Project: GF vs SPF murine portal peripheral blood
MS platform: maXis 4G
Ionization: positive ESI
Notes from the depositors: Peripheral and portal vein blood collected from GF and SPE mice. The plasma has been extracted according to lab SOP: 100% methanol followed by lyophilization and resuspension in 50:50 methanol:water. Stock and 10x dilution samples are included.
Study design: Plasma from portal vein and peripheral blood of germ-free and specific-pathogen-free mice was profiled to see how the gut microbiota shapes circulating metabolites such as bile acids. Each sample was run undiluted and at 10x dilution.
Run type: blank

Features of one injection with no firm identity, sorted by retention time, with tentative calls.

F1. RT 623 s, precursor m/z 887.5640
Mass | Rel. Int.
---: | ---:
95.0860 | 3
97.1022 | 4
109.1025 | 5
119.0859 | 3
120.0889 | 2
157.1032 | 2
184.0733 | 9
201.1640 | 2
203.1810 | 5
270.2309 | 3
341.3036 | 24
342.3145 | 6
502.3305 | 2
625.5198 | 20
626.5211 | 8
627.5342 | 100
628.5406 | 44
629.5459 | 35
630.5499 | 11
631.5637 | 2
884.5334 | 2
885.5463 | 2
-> Composition C47H84O13P+; not identified further.

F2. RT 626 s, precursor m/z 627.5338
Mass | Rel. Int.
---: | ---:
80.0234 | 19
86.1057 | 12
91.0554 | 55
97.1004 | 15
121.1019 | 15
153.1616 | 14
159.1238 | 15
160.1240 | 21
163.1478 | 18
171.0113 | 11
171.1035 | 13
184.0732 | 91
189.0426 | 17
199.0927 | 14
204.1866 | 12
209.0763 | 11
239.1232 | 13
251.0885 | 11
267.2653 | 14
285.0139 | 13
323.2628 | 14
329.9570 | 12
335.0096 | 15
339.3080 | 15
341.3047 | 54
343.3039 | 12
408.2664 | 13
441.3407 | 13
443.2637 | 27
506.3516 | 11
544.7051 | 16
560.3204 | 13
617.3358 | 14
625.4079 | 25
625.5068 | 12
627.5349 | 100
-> Unassigned.

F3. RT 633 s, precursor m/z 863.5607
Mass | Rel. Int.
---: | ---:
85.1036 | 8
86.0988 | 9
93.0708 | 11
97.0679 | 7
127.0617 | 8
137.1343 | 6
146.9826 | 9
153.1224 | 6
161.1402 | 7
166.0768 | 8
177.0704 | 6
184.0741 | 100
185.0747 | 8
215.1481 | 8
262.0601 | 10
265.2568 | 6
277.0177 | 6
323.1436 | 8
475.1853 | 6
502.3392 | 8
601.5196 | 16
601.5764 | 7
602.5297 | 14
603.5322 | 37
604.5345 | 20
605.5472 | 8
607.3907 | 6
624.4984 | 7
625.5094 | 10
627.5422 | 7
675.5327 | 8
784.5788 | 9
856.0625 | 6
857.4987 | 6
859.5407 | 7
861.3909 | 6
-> Not annotated.

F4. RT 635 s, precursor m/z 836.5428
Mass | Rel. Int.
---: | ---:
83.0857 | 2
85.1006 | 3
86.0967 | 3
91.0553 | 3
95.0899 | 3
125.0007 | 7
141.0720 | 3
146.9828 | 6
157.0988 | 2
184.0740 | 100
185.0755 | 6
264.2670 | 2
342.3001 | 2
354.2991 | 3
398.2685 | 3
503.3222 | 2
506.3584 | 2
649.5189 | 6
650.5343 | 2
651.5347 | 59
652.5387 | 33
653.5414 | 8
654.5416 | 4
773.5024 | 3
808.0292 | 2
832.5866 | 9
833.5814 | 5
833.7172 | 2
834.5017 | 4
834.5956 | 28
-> C46H79NO10P+; most likely C46H78NO10P as [M+H]+. No structure assigned.

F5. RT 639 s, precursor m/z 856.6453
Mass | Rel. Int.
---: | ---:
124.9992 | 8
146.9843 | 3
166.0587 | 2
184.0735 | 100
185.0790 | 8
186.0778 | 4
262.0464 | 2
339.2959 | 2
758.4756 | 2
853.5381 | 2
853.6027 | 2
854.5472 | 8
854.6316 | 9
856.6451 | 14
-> Probably PC 40:3;O, C48H90NO9P, as [M+H]+. Estimated probability 0.75.
Peak assignments: m/z 856.6451 C48H91NO9P+ (precursor); m/z 184.0735 C5H15NO4P+

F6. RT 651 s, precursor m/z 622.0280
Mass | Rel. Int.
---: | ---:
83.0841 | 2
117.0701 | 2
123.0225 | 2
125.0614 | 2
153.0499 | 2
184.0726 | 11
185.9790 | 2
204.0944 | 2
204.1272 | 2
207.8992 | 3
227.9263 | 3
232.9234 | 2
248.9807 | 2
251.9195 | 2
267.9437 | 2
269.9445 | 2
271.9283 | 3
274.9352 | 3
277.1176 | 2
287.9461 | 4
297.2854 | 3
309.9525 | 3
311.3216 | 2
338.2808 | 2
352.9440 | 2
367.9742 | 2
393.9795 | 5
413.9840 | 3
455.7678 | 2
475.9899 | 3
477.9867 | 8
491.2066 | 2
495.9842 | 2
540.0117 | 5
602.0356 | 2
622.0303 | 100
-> No confident match or formula.

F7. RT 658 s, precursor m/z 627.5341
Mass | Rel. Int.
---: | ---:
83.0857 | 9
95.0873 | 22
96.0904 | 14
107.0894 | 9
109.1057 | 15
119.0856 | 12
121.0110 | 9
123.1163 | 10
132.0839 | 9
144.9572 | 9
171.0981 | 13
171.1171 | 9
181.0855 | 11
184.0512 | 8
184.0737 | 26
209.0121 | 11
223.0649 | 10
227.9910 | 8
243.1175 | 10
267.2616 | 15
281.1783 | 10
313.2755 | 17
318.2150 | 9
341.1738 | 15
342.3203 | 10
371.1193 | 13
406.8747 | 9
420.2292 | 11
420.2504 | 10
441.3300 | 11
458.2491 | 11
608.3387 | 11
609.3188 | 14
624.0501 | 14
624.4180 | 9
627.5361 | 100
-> No annotation.

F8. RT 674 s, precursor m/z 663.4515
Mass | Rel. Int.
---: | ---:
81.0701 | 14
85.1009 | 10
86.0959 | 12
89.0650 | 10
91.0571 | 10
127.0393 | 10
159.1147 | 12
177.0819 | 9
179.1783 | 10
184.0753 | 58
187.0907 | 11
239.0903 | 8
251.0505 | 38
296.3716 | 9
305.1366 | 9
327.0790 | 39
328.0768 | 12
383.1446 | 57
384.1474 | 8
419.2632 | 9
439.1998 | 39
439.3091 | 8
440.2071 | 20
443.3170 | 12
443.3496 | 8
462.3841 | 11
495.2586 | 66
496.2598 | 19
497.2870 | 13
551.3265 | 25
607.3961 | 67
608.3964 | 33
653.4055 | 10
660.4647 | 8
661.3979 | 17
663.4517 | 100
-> Unassigned.

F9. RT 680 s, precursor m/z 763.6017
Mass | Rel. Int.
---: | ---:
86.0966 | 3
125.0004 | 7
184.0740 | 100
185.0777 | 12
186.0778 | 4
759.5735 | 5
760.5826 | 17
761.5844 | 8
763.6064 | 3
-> Tentatively the lipid PC 34:0 (C42H84NO8P, [M+H]+). What was isolated is the M+1 isotope of that ion. Estimated probability 0.51.

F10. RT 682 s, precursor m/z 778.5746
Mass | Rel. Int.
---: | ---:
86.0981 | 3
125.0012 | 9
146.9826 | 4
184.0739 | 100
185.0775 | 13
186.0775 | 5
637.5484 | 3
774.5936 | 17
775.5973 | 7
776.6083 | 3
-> C45H81NO7P+; most likely C45H80NO7P as [M+H]+. No structure assigned. Estimated probability 0.89.
Peak assignments: m/z 184.0739 C5H15NO4P+; m/z 125.0012 C2H6O4P+

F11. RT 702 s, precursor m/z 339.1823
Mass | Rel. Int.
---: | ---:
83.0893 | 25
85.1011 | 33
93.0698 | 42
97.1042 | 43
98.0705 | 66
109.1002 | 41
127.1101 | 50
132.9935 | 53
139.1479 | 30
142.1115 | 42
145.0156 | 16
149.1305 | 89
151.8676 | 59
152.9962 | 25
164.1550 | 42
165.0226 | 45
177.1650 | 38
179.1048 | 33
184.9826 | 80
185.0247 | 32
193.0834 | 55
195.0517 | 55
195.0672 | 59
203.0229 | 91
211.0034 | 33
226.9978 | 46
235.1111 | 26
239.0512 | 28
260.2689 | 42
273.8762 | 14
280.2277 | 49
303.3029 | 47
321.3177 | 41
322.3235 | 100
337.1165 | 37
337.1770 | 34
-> Unassigned.

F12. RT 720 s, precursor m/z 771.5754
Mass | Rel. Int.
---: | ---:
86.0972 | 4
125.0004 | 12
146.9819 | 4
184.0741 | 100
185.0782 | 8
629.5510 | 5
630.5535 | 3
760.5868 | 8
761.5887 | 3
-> Ion formula probably C43H81NO8P+.

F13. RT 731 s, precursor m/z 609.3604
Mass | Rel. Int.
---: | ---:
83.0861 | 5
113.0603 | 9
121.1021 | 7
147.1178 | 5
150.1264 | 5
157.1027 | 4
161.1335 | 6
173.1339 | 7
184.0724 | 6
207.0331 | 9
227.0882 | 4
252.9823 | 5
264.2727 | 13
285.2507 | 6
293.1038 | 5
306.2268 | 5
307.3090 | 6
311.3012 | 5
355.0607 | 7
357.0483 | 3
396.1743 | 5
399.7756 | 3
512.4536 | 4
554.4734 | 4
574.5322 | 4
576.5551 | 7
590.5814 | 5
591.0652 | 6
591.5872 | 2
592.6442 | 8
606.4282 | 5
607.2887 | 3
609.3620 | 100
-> Not annotated.

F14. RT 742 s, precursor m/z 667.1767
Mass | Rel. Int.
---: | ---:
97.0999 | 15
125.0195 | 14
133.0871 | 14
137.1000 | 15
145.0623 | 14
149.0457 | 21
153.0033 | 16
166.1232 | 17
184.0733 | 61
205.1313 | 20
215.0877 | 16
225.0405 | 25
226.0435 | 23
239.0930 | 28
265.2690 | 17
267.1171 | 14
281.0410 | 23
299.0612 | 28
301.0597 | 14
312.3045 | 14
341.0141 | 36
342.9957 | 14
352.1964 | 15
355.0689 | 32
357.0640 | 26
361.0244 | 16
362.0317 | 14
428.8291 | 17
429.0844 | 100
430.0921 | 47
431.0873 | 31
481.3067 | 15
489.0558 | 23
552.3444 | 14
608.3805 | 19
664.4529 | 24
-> Reads as siloxane background ion. This scan alone may not settle the call. Estimated probability 0.93.

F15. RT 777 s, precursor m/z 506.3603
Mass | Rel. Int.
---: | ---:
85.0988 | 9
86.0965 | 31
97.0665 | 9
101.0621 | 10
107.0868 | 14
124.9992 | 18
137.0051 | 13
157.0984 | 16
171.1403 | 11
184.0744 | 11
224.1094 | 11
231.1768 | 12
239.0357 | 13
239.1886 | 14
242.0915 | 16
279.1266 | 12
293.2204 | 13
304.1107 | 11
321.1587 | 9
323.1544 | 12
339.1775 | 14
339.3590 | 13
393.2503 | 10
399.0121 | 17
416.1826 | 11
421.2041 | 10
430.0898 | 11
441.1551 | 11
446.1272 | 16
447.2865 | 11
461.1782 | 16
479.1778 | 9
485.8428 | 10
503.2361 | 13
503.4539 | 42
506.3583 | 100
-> Unassigned.

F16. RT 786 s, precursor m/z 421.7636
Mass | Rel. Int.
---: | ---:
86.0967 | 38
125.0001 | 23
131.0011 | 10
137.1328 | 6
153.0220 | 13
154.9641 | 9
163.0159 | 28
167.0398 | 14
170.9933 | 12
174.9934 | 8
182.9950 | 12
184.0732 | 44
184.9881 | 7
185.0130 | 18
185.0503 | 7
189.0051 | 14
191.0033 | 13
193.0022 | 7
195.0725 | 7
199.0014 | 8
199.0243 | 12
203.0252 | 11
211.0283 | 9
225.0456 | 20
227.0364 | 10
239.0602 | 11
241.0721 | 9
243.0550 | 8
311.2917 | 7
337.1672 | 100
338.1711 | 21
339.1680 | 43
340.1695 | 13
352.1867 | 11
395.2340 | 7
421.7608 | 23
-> No annotation.
